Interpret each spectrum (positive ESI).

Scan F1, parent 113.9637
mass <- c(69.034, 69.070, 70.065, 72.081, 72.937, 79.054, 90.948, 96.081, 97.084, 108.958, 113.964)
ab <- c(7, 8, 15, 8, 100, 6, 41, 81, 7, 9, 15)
Probably not a sample metabolite as such: iron adduct ion, FeC2H4NO+. This scan alone may not settle the call. Retention time: 0.2 min.

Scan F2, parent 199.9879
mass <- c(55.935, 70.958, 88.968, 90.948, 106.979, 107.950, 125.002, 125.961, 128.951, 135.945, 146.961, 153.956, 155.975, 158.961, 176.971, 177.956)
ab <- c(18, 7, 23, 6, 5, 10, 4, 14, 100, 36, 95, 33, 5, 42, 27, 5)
Reads as inorganic or metal-containing ion. Retention time: 0.2 min.

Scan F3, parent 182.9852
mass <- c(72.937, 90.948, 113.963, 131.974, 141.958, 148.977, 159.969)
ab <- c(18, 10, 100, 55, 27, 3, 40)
Reads as inorganic or metal-containing ion. Retention time: 0.2 min.

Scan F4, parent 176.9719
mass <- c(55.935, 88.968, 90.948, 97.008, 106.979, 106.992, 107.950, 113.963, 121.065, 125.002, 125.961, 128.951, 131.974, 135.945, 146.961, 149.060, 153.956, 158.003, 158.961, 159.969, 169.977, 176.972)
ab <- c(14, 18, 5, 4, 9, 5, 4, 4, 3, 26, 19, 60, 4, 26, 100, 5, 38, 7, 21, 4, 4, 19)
Reads as inorganic or metal-containing ion. Retention time: 0.2 min.

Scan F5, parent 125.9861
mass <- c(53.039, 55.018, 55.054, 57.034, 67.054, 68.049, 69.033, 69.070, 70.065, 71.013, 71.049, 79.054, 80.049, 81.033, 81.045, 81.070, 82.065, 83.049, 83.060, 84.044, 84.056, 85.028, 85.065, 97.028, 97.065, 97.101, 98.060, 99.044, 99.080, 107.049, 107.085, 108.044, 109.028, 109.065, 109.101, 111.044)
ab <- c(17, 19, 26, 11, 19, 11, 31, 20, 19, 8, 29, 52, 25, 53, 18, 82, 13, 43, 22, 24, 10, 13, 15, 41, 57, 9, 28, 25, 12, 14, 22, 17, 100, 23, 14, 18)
Reads as inorganic or metal-containing ion. This scan alone may not settle the call. Retention time: 0.2 min.

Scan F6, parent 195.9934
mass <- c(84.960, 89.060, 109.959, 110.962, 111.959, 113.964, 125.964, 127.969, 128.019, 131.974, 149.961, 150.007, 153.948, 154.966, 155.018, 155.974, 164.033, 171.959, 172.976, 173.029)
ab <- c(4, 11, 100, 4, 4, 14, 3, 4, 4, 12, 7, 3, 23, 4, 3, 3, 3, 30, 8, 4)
Probably not a sample metabolite as such: iron adduct ion, FeC6H8N2O2+. This scan alone may not settle the call. Retention time: 0.2 min.

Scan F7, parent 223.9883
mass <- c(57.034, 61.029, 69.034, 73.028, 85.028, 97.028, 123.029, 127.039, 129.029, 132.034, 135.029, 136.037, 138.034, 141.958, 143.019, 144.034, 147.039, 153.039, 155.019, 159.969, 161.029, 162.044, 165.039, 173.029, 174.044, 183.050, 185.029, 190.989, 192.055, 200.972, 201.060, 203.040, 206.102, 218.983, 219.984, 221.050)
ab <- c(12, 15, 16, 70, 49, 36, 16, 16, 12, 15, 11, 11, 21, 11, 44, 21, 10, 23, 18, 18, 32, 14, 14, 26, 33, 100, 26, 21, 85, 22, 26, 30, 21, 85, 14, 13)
Reads as inorganic or metal-containing ion. This scan alone may not settle the call. Retention time: 0.2 min.

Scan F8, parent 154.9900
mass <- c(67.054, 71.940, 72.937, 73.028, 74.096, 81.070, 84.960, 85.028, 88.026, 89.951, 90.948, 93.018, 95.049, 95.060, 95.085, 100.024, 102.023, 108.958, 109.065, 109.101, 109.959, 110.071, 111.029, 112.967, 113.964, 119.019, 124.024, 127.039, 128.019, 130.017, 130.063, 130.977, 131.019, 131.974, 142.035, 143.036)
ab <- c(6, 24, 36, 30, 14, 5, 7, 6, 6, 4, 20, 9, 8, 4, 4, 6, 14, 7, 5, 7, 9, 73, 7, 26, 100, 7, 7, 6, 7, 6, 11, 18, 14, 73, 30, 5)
Probably not a sample metabolite as such: iron adduct ion, FeC4H7N2O+. This scan alone may not settle the call. Retention time: 0.2 min.

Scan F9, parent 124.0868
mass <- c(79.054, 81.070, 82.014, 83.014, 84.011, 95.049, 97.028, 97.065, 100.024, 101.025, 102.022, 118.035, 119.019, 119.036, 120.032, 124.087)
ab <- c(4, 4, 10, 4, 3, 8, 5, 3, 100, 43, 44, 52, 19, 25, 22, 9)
Best ion formula, uncertain: C6H10N3+. This spectrum alone may not be enough to confirm it. Much of the strong signal is not assigned to this ion. Retention time: 0.2 min.

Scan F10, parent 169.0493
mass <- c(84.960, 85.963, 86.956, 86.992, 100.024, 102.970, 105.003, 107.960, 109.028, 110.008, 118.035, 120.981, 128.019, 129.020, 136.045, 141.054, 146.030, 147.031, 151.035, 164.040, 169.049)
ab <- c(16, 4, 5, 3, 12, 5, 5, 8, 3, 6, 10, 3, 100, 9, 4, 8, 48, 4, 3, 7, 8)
Ion formula C8H9O4+; adduct and structure open. This scan alone may not settle the call. Much of the strong signal is not assigned to this ion. Retention time: 0.2 min.

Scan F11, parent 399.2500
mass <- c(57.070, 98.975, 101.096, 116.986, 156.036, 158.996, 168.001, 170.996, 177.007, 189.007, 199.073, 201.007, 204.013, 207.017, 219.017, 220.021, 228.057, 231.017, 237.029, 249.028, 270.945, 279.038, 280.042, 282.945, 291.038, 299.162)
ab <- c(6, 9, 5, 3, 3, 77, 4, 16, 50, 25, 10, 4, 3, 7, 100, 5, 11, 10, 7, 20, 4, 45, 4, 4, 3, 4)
Best ion formula, uncertain: C18H40O7P+. This scan alone may not settle the call. Much of the strong signal is not assigned to this ion. Retention time: 0.2 min.

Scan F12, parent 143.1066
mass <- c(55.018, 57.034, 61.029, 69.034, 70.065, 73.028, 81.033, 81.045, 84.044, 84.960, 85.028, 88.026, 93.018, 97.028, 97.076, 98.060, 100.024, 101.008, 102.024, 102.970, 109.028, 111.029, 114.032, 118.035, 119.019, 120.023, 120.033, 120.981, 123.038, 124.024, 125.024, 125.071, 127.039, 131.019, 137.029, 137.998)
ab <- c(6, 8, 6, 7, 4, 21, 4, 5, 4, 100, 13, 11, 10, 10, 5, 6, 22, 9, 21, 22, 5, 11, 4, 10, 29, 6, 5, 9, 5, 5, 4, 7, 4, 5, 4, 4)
Best ion formula, uncertain: C8H15O2+. Much of the strong signal is not assigned to this ion. Retention time: 0.2 min.

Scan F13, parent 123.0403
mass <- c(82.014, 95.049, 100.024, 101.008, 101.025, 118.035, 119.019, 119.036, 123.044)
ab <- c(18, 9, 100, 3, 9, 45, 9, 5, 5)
Probably not a sample metabolite as such: magnesium adduct ion, MgC4H7N2O+. Retention time: 0.3 min.

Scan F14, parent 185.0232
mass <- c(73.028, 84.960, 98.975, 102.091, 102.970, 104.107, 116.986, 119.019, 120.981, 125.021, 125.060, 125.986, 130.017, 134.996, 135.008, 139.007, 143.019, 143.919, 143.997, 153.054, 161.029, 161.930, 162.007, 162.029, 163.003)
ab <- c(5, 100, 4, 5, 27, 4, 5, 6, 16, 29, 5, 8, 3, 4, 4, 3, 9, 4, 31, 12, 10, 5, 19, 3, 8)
Probably not a sample metabolite as such: calcium adduct ion, CaC5H9N2O3+. Retention time: 0.3 min.

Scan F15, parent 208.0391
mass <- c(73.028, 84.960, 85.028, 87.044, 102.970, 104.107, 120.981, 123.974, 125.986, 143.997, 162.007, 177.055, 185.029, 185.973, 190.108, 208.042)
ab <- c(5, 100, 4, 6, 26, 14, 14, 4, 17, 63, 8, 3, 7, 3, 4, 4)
Reads as inorganic or metal-containing ion. Retention time: 0.3 min.

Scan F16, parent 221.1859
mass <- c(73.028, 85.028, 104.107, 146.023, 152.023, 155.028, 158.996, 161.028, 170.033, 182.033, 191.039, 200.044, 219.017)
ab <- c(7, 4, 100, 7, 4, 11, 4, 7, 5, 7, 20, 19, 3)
Low-mass fragments fit 104.107 C5H14NO+. Often a marker: 104.107 (choline); isomers are possible. No formula scored well. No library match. Retention time: 0.3 min.

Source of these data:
Source given for the study: built environment
Instrument: Q Exactive
Study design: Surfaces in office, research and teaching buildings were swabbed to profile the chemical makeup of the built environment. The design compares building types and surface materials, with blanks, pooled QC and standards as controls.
Method: C18 positive ESI Q Exactive Plus
Surface location: floor_addIfOfficeOrLab
Setting: office building
Material: cloth surface swab
Extract: 50% ethanol
Data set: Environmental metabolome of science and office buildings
